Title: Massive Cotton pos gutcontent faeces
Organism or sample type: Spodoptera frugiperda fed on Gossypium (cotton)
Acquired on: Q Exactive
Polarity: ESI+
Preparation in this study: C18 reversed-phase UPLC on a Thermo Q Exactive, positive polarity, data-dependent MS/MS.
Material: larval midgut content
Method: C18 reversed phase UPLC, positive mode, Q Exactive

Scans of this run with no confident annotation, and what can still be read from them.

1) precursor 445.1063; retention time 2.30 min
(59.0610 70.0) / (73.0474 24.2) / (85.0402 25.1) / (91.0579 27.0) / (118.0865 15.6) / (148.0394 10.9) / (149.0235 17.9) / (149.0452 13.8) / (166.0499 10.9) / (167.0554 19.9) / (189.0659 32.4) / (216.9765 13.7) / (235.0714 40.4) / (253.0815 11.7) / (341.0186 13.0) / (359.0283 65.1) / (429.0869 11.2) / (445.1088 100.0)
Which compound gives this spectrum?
Small ions: 149.0452 C5H9O5+, 148.0394 C8H6NO2+, 118.0865 C5H12NO2+, 85.0402 C3H5N2O+, 59.0610 C2H7N2+.

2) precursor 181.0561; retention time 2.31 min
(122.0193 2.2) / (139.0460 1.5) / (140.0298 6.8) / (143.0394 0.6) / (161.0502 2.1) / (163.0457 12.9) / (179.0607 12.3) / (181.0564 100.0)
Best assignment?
Neutral losses: H2O to 163.0457, HF to 161.0502, C2H2O to 139.0460.

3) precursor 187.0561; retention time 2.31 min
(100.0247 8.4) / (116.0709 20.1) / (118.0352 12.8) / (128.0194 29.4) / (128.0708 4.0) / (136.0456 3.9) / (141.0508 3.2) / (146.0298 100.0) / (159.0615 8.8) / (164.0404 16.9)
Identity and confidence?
Likely magnesium adduct ion: MgC5H11N2O4+. Estimated probability 0.79.

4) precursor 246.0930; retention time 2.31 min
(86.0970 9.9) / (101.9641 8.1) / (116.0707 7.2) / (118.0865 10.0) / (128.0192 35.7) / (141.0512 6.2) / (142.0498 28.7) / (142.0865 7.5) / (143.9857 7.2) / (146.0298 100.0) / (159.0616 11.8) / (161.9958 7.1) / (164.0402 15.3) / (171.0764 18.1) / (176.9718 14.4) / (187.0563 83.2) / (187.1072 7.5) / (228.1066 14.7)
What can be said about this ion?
Small ions: 116.0707 C5H10NO2+, 86.0970 C5H12N+.

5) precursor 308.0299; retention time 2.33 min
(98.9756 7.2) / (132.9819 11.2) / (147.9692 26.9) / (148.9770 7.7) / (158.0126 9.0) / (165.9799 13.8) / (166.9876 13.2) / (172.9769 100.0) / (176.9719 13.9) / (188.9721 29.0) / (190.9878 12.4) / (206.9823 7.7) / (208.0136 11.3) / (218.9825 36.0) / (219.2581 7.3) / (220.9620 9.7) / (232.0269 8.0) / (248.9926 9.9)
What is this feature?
Reads as inorganic or metal-containing ion. Estimated probability 0.65.

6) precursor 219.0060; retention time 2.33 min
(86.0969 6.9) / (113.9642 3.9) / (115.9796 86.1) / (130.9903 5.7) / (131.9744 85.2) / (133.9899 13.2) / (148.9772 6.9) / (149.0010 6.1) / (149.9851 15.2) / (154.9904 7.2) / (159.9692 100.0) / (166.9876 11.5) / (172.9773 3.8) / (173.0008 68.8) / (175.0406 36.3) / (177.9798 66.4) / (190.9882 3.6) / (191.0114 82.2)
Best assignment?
Reads as inorganic or metal-containing ion. Estimated probability 0.80.

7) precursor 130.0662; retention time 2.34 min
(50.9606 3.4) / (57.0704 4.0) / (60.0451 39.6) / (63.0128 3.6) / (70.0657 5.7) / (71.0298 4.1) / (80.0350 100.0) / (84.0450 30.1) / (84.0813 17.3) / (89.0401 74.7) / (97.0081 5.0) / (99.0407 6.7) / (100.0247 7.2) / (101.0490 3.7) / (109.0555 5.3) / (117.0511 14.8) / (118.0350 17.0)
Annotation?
Unknown.

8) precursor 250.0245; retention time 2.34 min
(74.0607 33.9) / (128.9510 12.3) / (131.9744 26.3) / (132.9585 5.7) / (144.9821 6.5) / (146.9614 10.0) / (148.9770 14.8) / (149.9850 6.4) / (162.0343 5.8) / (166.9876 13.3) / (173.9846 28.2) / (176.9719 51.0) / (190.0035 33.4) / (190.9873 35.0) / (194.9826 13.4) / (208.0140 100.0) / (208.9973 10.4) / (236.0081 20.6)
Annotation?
Reads as inorganic or metal-containing ion. Estimated probability 0.80.
